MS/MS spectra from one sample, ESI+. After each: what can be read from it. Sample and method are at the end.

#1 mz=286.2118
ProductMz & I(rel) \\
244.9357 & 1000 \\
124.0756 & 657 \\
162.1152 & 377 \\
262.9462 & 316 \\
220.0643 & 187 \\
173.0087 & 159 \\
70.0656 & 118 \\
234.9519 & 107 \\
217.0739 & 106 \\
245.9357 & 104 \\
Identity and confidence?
Tentative composition C14H28N3O3+. The call may need more than this one scan. Some main peaks are unassigned, so the spectrum may be mixed. Elutes at 2.6 min.

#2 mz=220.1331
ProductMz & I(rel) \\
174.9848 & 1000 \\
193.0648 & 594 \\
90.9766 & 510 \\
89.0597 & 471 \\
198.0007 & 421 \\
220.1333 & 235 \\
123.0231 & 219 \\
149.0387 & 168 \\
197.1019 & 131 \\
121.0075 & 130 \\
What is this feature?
Tentative composition C13H18NO2+. Some main peaks are unassigned, so the spectrum may be mixed. Elutes at 2.5 min.

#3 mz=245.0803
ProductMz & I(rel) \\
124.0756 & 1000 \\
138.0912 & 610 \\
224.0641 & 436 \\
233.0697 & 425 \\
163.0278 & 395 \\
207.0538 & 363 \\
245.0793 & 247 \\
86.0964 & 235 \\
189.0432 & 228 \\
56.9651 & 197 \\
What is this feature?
Low-mass fragments fit 138.0912 C8H12NO+, 124.0756 C7H10NO+, 86.0964 C5H12N+. Often a marker: 86.0964 (leucine or isoleucine immonium); isomers are possible. Elutes at 2.6 min.

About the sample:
Organism or sample type: Homo sapiens
Instrument: Q Exactive
Study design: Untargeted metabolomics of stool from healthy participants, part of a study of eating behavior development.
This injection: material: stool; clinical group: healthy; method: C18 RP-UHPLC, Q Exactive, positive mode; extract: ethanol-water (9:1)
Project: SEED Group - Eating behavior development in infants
Keywords: Metabolomics
Accession: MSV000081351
